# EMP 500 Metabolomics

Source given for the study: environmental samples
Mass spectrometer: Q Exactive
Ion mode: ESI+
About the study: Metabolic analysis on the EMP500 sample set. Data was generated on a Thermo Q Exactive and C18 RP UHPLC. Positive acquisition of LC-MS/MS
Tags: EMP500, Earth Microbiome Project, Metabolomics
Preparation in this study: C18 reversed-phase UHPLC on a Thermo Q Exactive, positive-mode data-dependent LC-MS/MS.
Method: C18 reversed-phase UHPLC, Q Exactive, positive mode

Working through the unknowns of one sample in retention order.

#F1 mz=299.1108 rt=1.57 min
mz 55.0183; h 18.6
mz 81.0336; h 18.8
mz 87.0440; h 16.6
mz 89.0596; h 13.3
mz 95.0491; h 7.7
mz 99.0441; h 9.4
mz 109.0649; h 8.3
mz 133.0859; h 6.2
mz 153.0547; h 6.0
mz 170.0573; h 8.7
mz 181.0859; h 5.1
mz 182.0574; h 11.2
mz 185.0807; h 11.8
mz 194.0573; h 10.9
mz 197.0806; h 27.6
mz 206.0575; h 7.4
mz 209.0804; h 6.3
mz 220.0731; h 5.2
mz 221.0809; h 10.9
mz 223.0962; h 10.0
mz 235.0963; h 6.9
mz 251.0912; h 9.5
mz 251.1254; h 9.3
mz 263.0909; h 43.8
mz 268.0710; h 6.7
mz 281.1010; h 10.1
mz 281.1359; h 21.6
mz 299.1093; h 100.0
Mass differences fit H2O to 281.1010, 2 H2O to 263.0909. Low-mass fragments fit 153.0547 C8H9O3+, 133.0859 C6H13O3+, 109.0649 C7H9O+, 99.0441 C5H7O2+, 95.0491 C6H7O+, 89.0596 C4H9O2+, 87.0440 C4H7O2+, 81.0336 C5H5O+, 55.0183 C3H3O+.

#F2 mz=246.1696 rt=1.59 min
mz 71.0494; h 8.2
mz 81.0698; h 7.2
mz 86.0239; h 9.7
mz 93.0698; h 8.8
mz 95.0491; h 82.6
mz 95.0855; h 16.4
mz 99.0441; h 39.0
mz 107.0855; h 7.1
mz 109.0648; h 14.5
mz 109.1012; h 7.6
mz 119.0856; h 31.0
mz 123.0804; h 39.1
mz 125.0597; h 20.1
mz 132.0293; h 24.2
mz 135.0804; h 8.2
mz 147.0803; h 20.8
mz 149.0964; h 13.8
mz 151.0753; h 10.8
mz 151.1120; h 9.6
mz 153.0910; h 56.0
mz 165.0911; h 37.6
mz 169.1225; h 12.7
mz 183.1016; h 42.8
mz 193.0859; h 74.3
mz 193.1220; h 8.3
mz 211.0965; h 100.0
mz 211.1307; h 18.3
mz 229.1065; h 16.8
Ion formula C12H24NO4+; adduct and structure open.
Peaks:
- 193.1220 = C12H17O2+ loss of 2 H2O + NH3
- 183.1016 = C10H15O3+ loss of C2H9NO
- 169.1225 = C10H17O2+ loss of C2H7NO2
- 165.0911 = C10H13O2+ loss of C2H11NO2
- 153.0910 = C9H13O2+ loss of C3H11NO2
- 151.1120 = C10H15O+ loss of C2H9NO3
- 151.0753 = C9H11O2+ loss of C3H13NO2
- 149.0964 = C10H13O+ loss of C2H11NO3
- 147.0803 = C10H11O+ loss of C2H13NO3
- 135.0804 = C9H11O+
- 125.0597 = C7H9O2+
- 123.0804 = C8H11O+
- 119.0856 = C9H11+
- 109.1012 = C8H13+
- 109.0648 = C7H9O+
- 107.0855 = C8H11+
- 99.0441 = C5H7O2+
- 95.0855 = C7H11+
- 95.0491 = C6H7O+
- 93.0698 = C7H9+
- 81.0698 = C6H9+
- 71.0494 = C4H7O+

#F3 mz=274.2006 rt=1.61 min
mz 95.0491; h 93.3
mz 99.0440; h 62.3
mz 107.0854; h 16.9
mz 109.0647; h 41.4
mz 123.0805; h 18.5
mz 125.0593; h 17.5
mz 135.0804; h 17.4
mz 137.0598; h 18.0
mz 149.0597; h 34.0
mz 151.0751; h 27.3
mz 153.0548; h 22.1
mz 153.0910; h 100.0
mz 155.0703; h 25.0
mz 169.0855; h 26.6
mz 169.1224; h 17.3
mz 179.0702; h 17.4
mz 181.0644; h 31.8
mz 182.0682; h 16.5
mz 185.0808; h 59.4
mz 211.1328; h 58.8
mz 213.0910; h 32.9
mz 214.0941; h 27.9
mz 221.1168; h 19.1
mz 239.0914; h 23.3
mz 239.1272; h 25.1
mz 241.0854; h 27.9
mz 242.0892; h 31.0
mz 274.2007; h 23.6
Best ion formula, uncertain: C14H28NO4+.

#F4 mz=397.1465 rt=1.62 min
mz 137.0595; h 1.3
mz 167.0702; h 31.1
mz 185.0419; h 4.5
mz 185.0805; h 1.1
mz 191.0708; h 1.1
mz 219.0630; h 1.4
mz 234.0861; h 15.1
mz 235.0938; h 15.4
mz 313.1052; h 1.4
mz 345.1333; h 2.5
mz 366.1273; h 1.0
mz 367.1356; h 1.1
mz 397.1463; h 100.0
Tentatively Dihydrosyringin, COc1cc(CCCO)cc(OC)c1OC1OC(CO)C(O)C(O)C1O or a related isomer (C17H26O9, [M+Na]+).
Peaks:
- 397.1463 = precursor
- 235.0938 = C11H16NaO4+
- 234.0861 = C11H15NaO4+•
- 219.0630 = C10H12NaO4+
- 185.0419 = C6H10NaO5+
- 167.0702 = C9H11O3+
- 137.0595 = C8H9O2+
Possible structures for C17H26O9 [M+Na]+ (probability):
- Dihydrosyringin, COc1cc(CCCO)cc(OC)c1OC1OC(CO)C(O)C(O)C1O 0.41
- not listed 0.59

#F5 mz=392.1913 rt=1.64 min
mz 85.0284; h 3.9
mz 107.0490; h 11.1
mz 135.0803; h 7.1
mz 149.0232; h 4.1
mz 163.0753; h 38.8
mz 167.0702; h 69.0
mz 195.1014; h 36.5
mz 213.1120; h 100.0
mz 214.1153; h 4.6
Tentatively Dihydrosyringin, COc1cc(CCCO)cc(OC)c1OC1OC(CO)C(O)C(O)C1O or a related isomer (C17H26O9, [M+NH4]+).
Peaks:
- 213.1120 = C11H17O4+
- 195.1014 = C11H15O3+
- 167.0702 = C9H11O3+
- 163.0753 = C10H11O2+
- 149.0232 = C8H5O3+
- 135.0803 = C9H11O+
- 107.0490 = C7H7O+
Possible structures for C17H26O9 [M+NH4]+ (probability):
- Dihydrosyringin, COc1cc(CCCO)cc(OC)c1OC1OC(CO)C(O)C(O)C1O 0.62
- not listed 0.38

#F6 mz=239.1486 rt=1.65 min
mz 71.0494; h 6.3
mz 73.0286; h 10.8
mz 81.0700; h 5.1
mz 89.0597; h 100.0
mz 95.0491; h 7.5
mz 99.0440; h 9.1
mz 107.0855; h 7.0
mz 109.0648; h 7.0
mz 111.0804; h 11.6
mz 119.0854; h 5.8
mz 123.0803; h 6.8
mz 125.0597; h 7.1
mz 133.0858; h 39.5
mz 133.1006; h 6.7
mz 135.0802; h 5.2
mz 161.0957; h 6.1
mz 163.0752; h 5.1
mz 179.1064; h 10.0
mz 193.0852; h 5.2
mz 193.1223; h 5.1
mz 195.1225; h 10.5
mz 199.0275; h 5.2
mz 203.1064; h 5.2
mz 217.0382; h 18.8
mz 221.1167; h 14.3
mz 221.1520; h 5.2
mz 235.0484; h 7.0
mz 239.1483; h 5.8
Likely pentaethylene glycol, OCCOCCOCCOCCOCCO (C10H22O6, [M+H]+).
Peaks:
- 239.1483 = precursor
- 195.1225 = C8H19O5+ loss of C2H4O
- 135.0802 = C9H11O+
- 133.0858 = C6H13O3+ (*CCOCCOCCO)
- 125.0597 = C7H9O2+
- 123.0803 = C8H11O+
- 119.0854 = C9H11+
- 111.0804 = C7H11O+
- 109.0648 = C7H9O+
- 107.0855 = C8H11+
- 99.0440 = C5H7O2+
- 95.0491 = C6H7O+
- 89.0597 = C4H9O2+ (*CCOCCO)
- 81.0700 = C6H9+
- 73.0286 = C3H5O2+
- 71.0494 = C4H7O+
Possible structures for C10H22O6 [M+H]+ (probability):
- pentaethylene glycol, OCCOCCOCCOCCOCCO 0.75
- not listed 0.25

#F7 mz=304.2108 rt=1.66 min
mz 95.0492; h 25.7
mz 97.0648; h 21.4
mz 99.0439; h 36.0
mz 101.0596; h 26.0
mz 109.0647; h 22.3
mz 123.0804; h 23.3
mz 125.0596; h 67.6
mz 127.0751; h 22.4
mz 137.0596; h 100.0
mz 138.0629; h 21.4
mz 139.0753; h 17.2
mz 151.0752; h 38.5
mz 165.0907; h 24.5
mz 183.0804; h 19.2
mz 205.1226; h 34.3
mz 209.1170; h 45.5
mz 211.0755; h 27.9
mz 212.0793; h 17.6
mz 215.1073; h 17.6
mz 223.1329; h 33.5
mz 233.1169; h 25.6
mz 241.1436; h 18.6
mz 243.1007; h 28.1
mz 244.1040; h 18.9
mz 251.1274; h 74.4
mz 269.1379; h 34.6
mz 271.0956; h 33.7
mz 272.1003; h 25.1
Low-mass fragments fit 127.0751 C7H11O2+, 101.0596 C5H9O2+, 99.0439 C5H7O2+, 97.0648 C6H9O+, 95.0492 C6H7O+.

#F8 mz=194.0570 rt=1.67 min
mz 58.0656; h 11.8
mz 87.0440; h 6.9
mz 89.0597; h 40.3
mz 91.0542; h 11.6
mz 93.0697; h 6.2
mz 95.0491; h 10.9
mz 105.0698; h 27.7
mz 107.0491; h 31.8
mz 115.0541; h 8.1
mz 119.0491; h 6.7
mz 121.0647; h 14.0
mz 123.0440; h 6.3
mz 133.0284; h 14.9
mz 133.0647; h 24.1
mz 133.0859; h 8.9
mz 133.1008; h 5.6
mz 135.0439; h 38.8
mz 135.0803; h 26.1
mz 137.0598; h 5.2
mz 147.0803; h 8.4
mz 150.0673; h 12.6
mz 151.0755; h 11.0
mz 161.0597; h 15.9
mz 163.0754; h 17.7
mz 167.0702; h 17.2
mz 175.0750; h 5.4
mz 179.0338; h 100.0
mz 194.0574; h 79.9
Likely calcium adduct ion: CaC5H13N3ONa+.

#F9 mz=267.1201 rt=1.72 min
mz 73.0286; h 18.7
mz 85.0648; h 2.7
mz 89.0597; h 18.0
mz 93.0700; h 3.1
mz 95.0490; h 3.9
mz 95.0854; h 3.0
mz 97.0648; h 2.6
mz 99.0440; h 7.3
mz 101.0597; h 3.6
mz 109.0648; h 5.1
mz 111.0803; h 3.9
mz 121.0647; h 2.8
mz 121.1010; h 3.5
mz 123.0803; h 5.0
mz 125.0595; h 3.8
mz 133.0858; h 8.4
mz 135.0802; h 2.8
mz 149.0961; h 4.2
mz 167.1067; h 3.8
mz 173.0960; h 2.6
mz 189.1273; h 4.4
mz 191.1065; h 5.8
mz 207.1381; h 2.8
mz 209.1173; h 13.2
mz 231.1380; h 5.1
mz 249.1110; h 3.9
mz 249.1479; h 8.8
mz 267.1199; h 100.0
Likely formula C12H20O5 ([M+Na]+, ion C12H20NaO5+).
Peaks:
- 267.1199 = precursor
- 209.1173 = C12H17O3+ loss of H3NaO2
- 191.1065 = C12H15O2+ loss of H5NaO3
- 173.0960 = C12H13O+ loss of H7NaO4
- 167.1067 = C10H15O2+
- 149.0961 = C10H13O+
- 135.0802 = C9H11O+
- 133.0858 = C6H13O3+
- 125.0595 = C7H9O2+
- 123.0803 = C8H11O+
- 121.1010 = C9H13+
- 121.0647 = C8H9O+
- 111.0803 = C7H11O+
- 109.0648 = C7H9O+
- 101.0597 = C5H9O2+
- 99.0440 = C5H7O2+
- 97.0648 = C6H9O+
- 95.0854 = C7H11+
- 95.0490 = C6H7O+
- 93.0700 = C7H9+
- 89.0597 = C4H9O2+
- 85.0648 = C5H9O+
- 73.0286 = C3H5O2+

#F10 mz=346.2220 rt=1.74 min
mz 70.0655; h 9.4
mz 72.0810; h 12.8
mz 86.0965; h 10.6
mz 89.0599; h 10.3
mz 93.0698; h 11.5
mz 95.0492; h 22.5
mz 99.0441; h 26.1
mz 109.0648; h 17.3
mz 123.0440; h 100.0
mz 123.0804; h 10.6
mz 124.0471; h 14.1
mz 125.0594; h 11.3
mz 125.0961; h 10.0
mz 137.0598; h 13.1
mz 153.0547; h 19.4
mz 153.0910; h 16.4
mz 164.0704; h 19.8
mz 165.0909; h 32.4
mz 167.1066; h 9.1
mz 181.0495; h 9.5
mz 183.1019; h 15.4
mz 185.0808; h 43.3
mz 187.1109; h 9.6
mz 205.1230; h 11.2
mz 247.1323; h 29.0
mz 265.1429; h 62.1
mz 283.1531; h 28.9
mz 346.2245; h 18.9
Likely formula C17H28O6 ([M+NH4]+, ion C17H32NO6+).
Peaks:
- 346.2245 = precursor
- 283.1531 = C15H23O5+ loss of C2H9NO
- 265.1429 = C15H21O4+ loss of C2H11NO2
- 247.1323 = C15H19O3+ loss of C2H13NO3
- 187.1109 = C13H15O+
- 185.0808 = C9H13O4+
- 183.1019 = C10H15O3+
- 181.0495 = C9H9O4+
- 167.1066 = C10H15O2+
- 165.0909 = C10H13O2+
- 164.0704 = C9H10NO2+
- 153.0910 = C9H13O2+
- 153.0547 = C8H9O3+
- 137.0598 = C8H9O2+
- 125.0961 = C8H13O+
- 125.0594 = C7H9O2+
- 123.0804 = C8H11O+
- 123.0440 = C7H7O2+
- 109.0648 = C7H9O+
- 99.0441 = C5H7O2+
- 95.0492 = C6H7O+
- 93.0698 = C7H9+
- 89.0599 = C4H9O2+

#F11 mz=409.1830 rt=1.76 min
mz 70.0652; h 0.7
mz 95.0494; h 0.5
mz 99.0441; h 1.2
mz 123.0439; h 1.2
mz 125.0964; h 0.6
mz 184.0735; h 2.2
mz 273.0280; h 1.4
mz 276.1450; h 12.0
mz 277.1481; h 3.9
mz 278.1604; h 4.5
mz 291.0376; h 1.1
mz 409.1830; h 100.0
Best ion formula, uncertain: C16H34KO9+. Another ion of the same compound would help confirm this.

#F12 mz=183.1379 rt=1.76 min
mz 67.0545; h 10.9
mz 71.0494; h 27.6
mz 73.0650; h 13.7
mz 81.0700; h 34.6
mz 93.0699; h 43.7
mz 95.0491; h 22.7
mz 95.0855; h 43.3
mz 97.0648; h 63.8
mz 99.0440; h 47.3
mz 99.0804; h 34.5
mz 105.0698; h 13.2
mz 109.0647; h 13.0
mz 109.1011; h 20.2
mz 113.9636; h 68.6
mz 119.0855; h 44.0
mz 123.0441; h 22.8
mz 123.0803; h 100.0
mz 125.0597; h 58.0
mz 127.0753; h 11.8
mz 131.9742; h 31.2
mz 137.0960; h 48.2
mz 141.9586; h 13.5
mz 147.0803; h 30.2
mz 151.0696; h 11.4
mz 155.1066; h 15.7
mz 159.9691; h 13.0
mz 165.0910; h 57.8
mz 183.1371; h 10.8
Likely formula C11H18O2 ([M+H]+, ion C11H19O2+).
Peaks:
- 183.1371 = precursor
- 155.1066 = C9H15O2+ loss of C2H4
- 137.0960 = C9H13O+ loss of C2H6O
- 127.0753 = C7H11O2+ loss of C4H8
- 125.0597 = C7H9O2+ loss of C4H10
- 123.0803 = C8H11O+ loss of C3H8O
- 119.0855 = C9H11+ loss of C2H8O2
- 109.1011 = C8H13+ loss of C3H6O2
- 109.0647 = C7H9O+ loss of C4H10O
- 105.0698 = C8H9+ loss of C3H10O2
- 99.0804 = C6H11O+ loss of C5H8O
- 99.0440 = C5H7O2+ loss of C6H12
- 97.0648 = C6H9O+ loss of C5H10O
- 95.0855 = C7H11+ loss of C4H8O2
- 95.0491 = C6H7O+ loss of C5H12O
- 93.0699 = C7H9+ loss of C4H10O2
- 81.0700 = C6H9+
- 73.0650 = C4H9O+
- 71.0494 = C4H7O+
- 67.0545 = C5H7+

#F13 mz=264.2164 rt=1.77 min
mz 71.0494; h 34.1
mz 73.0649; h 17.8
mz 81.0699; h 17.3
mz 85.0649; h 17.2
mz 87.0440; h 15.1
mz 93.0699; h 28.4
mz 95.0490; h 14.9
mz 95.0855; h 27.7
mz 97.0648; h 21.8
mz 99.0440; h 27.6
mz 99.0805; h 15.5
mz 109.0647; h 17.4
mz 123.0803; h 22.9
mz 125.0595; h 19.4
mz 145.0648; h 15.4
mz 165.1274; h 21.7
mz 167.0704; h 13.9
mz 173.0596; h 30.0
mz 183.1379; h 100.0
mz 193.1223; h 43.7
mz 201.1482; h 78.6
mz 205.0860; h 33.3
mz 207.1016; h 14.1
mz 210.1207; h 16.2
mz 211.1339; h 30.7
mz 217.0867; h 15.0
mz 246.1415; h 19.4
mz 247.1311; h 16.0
Best ion formula, uncertain: C13H30NO4+. A better scan would help confirm this.
Peaks:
- 201.1482 = C11H21O3+ loss of C2H9NO
- 183.1379 = C11H19O2+ loss of C2H11NO2
- 165.1274 = C11H17O+ loss of C2H13NO3
- 125.0595 = C7H9O2+
- 123.0803 = C8H11O+
- 109.0647 = C7H9O+
- 99.0805 = C6H11O+
- 99.0440 = C5H7O2+
- 97.0648 = C6H9O+
- 95.0855 = C7H11+
- 95.0490 = C6H7O+
- 93.0699 = C7H9+
- 87.0440 = C4H7O2+
- 85.0649 = C5H9O+
- 81.0699 = C6H9+
- 73.0649 = C4H9O+
- 71.0494 = C4H7O+

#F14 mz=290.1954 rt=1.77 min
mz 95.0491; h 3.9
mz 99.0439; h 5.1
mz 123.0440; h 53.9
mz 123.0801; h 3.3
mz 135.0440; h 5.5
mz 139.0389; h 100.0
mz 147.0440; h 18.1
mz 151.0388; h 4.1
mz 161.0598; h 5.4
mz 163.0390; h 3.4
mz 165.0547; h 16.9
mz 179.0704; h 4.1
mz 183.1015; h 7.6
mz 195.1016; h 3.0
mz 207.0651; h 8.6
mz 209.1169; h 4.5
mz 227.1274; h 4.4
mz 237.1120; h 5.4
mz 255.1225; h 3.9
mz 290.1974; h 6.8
Likely formula C14H24O5 ([M+NH4]+, ion C14H28NO5+). A better scan would help confirm this.
Peaks:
- 290.1974 = precursor
- 227.1274 = C12H19O4+ loss of C2H9NO
- 209.1169 = C12H17O3+ loss of C2H11NO2
- 151.0388 = C8H7O3+
- 147.0440 = C9H7O2+
- 139.0389 = C7H7O3+
- 135.0440 = C8H7O2+
- 123.0440 = C7H7O2+
- 99.0439 = C5H7O2+

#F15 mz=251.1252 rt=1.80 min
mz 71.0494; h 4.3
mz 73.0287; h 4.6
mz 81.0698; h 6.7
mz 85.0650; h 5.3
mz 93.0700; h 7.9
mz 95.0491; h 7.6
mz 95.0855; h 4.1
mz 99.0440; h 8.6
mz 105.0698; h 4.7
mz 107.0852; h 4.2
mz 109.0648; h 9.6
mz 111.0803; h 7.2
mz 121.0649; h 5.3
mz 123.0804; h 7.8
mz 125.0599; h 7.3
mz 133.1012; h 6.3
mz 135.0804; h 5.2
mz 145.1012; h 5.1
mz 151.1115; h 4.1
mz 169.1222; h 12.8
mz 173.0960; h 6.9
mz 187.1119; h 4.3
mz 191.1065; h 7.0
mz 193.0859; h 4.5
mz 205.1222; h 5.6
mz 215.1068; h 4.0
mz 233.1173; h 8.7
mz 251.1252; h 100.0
Best ion formula, uncertain: C12H20NaO4+.
Peaks:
- 251.1252 = precursor
- 191.1065 = C12H15O2+ loss of H5NaO2
- 173.0960 = C12H13O+ loss of H7NaO3
- 169.1222 = C10H17O2+ loss of C2H3NaO2
- 151.1115 = C10H15O+
- 145.1012 = C11H13+
- 135.0804 = C9H11O+
- 133.1012 = C10H13+
- 125.0599 = C7H9O2+
- 123.0804 = C8H11O+
- 121.0649 = C8H9O+
- 111.0803 = C7H11O+
- 109.0648 = C7H9O+
- 107.0852 = C8H11+
- 105.0698 = C8H9+
- 99.0440 = C5H7O2+
- 95.0855 = C7H11+
- 95.0491 = C6H7O+
- 93.0700 = C7H9+
- 85.0650 = C5H9O+
- 81.0698 = C6H9+
- 73.0287 = C3H5O2+
- 71.0494 = C4H7O+

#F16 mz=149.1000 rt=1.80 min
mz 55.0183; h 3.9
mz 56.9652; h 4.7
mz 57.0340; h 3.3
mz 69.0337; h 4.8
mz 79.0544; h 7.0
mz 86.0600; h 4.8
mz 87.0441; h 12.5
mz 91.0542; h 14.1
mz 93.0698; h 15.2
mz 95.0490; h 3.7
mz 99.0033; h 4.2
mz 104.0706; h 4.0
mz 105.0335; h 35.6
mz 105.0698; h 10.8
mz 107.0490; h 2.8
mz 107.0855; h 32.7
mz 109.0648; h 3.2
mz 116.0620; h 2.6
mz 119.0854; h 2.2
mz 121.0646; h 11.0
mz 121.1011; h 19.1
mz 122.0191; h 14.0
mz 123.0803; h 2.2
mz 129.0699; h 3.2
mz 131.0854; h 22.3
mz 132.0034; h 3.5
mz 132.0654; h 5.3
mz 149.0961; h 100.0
Not annotated.

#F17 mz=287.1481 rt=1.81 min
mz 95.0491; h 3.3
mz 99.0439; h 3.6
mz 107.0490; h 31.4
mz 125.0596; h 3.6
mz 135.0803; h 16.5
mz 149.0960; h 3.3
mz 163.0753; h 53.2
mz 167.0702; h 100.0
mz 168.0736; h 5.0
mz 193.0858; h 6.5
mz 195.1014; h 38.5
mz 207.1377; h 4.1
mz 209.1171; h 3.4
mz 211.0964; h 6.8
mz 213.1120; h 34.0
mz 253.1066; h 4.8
Likely formula C14H22O6 ([M+H]+, ion C14H23O6+).
Peaks:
- 253.1066 = C13H17O5+ loss of CH6O
- 213.1120 = C11H17O4+ loss of C3H6O2
- 211.0964 = C11H15O4+ loss of C3H8O2
- 207.1377 = C13H19O2+ loss of CH4O4
- 195.1014 = C11H15O3+ loss of C3H8O3
- 193.0858 = C11H13O3+ loss of C3H10O3
- 167.0702 = C9H11O3+
- 135.0803 = C9H11O+
- 107.0490 = C7H7O+
Possible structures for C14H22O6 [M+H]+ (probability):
- COc1cc(CCCO)cc(OC)c1OC(CO)CO 0.14
- not listed 0.86

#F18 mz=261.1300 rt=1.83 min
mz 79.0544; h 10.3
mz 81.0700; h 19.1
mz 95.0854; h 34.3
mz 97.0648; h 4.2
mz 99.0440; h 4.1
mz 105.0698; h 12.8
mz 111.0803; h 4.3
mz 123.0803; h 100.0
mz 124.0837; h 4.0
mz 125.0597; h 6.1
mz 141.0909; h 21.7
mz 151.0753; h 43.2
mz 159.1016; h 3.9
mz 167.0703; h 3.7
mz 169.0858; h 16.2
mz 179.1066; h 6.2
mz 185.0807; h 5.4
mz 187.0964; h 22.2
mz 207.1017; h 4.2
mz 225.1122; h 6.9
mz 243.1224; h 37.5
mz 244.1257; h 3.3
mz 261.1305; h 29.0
Best ion formula, uncertain: C10H22NaO6+. Another ion of the same compound would help confirm this.
Peaks:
- 261.1305 = precursor
- 187.0964 = C9H15O4+ loss of CH7NaO2
- 169.0858 = C9H13O3+ loss of CH9NaO3
- 151.0753 = C9H11O2+
- 141.0909 = C8H13O2+
- 125.0597 = C7H9O2+
- 123.0803 = C8H11O+
- 111.0803 = C7H11O+
- 105.0698 = C8H9+
- 99.0440 = C5H7O2+
- 97.0648 = C6H9O+
- 95.0854 = C7H11+
- 81.0700 = C6H9+
- 79.0544 = C6H7+

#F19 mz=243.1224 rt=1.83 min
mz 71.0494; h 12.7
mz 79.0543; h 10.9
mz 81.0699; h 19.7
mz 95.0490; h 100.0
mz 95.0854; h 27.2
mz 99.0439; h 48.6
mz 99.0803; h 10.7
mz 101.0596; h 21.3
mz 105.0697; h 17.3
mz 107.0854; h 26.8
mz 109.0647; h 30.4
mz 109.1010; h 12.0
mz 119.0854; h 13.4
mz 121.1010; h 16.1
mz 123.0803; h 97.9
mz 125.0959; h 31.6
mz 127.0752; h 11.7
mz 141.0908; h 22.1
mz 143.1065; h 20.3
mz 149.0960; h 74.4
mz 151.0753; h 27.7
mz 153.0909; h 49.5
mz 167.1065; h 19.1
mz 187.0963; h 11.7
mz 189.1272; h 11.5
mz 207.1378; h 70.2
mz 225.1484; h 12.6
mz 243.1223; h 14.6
Likely formula C12H18O5 ([M+H]+, ion C12H19O5+).
Peaks:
- 243.1223 = precursor
- 187.0963 = C9H15O4+ loss of C3H4O
- 167.1065 = C10H15O2+ loss of C2H4O3
- 153.0909 = C9H13O2+ loss of C3H6O3
- 151.0753 = C9H11O2+ loss of C3H8O3
- 149.0960 = C10H13O+ loss of C2H6O4
- 143.1065 = C8H15O2+
- 141.0908 = C8H13O2+
- 127.0752 = C7H11O2+
- 125.0959 = C8H13O+
- 123.0803 = C8H11O+
- 121.1010 = C9H13+
- 119.0854 = C9H11+
- 109.1010 = C8H13+
- 109.0647 = C7H9O+
- 107.0854 = C8H11+
- 105.0697 = C8H9+
- 101.0596 = C5H9O2+
- 99.0803 = C6H11O+
- 99.0439 = C5H7O2+
- 95.0854 = C7H11+
- 95.0490 = C6H7O+
- 81.0699 = C6H9+
- 79.0543 = C6H7+
- 71.0494 = C4H7O+
